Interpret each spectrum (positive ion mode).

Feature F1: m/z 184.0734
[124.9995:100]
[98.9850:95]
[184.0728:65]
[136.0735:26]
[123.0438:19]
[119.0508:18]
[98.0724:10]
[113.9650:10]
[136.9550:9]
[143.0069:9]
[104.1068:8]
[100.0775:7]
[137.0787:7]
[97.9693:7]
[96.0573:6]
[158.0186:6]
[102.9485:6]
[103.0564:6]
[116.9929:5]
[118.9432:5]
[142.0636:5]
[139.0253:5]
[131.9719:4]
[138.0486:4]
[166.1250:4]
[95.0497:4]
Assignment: Tentatively Phosphocholine, C[N+](C)(C)CCOP(=O)([O-])O (C5H15NO4P, [M]+). This spectrum alone may not be enough to confirm it. Estimated probability 0.60. It comes off at 0.3 min.
Peak formulas, by exact mass: 184.0728: C5H15NO4P+ precursor | 142.0636: C3H13NO3P+ | 124.9995: C2H6O4P+ | 104.1068: C5H14NO+ | 98.9850: H4O4P+
Possible structures for C5H14NO4P [M]+ (probability): Phosphocholine, C[N+](C)(C)CCOP(=O)([O-])O (60%) | other (40%)

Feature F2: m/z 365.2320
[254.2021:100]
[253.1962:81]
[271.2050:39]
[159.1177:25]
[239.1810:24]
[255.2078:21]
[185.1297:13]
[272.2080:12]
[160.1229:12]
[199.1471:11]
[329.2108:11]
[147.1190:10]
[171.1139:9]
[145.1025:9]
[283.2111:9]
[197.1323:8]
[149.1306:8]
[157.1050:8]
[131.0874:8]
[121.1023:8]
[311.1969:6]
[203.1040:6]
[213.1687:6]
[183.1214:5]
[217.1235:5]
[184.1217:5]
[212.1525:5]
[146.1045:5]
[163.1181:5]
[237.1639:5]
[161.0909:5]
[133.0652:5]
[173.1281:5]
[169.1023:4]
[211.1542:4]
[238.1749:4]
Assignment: Ion formula C21H33O5+; adduct and structure open. A better scan would help confirm this. It comes off at 3.7 min.

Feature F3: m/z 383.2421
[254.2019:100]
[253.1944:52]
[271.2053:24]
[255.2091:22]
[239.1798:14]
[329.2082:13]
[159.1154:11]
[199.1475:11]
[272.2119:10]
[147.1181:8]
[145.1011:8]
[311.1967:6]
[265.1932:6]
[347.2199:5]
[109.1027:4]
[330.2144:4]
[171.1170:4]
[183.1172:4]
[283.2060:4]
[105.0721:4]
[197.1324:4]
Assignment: Ion formula probably C21H35O6+. This ion alone may not settle the call. Estimated probability 0.85. It comes off at 3.7 min.
Peak formulas, by exact mass: 283.2060: C20H27O+ | 271.2053: C19H27O+ | 254.2019: C19H26+• | 253.1944: C19H25+ | 239.1798: C18H23+ | 199.1475: C15H19+ | 197.1324: C15H17+ | 183.1172: C14H15+ | 171.1170: C13H15+ | 145.1011: C11H13+

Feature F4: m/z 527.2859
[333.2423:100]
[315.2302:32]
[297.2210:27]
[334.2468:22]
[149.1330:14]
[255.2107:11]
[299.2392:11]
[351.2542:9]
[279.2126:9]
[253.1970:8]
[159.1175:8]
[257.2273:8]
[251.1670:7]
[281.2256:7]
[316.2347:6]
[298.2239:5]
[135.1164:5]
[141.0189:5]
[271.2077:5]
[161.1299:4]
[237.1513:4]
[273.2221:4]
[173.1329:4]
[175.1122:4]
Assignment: C27H43O10+; most likely C27H42O10 as [M+H]+. No structure assigned. Class: Steroids and steroid derivatives. Estimated probability 0.86. It comes off at 3.9 min.
Peak formulas, by exact mass: 333.2423: C21H33O3+ | 297.2210: C21H29O+ | 281.2256: C21H29+ | 255.2107: C19H27+ | 175.1122: C12H15O+ | 173.1329: C13H17+ | 159.1175: C12H15+ | 149.1330: C11H17+ | 141.0189: C6H5O4+ | 135.1164: C10H15+
Possible structures for C27H42O10 [M+H]+ (probability): CC12CC(=O)C3C(CCC4CC(OC5OC(C(=O)O)C(O)C(O)C5O)CCC43C)C1CCC2C(O)CO (19%) | CC12CCC(O)CC1CCC1C2CCC2(C)C1CCC2(O)C(=O)COC1OC(C(=O)O)C(O)C(O)C1O (4%) | other (77%)

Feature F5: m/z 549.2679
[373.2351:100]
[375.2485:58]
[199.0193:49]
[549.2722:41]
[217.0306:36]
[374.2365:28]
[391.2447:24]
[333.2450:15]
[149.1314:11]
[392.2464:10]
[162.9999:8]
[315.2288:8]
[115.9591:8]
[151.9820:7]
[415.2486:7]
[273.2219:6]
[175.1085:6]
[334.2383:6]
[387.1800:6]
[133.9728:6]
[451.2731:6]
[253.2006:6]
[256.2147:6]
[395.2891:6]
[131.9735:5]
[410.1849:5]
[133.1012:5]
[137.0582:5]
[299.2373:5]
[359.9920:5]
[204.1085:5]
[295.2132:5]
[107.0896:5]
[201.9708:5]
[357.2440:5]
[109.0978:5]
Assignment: Ion formula probably C27H42NaO10+. It comes off at 3.9 min.

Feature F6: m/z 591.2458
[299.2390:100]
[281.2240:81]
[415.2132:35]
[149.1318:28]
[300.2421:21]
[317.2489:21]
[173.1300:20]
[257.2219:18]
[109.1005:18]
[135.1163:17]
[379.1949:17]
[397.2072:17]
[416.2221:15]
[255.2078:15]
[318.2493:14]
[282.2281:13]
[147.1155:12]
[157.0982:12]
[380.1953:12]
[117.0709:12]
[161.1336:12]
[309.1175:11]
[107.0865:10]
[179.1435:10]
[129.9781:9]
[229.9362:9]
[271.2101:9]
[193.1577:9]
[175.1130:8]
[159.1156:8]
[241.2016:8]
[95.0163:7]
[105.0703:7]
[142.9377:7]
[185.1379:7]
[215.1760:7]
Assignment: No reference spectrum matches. Formula: undetermined. Neutral losses: C6H8O6 to 415.2132. Small ions: 135.1163 C10H15+, 105.0703 C8H9+. It comes off at 3.9 min.

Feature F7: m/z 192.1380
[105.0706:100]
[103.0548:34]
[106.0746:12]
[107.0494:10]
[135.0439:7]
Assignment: Ion formula probably C12H18NO+. This spectrum alone may not be enough to confirm it. Estimated probability 0.79. It comes off at 4.1 min.
Peak formulas, by exact mass: 107.0494: C7H7O+ | 105.0706: C8H9+ | 103.0548: C8H7+

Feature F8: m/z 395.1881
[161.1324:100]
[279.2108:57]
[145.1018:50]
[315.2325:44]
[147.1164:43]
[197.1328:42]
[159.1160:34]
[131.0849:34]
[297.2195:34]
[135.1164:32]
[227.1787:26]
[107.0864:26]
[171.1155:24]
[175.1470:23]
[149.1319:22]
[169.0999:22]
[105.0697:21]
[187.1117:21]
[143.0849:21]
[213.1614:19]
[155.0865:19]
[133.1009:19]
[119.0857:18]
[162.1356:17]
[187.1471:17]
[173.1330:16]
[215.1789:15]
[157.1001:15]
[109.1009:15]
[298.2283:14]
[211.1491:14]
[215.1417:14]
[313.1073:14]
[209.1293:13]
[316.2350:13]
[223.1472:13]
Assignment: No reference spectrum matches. Formula: undetermined. Small ions: 161.1324 C12H17+, 149.1319 C11H17+, 147.1164 C11H15+, 143.0849 C11H11+, 135.1164 C10H15+, 133.1009 C10H13+, 131.0849 C10H11+, 119.0857 C9H11+, 109.1009 C8H13+, 105.0697 C8H9+. It comes off at 4.2 min.

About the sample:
Species named by the depositors: Chordata
Acquired on: maXis
Animal group: reptile
Extract: methanol (100%)
Method: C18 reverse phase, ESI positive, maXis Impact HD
Health: no disease reported
Material: feces (bile acid extract)
Data set: TEST Bile Acids
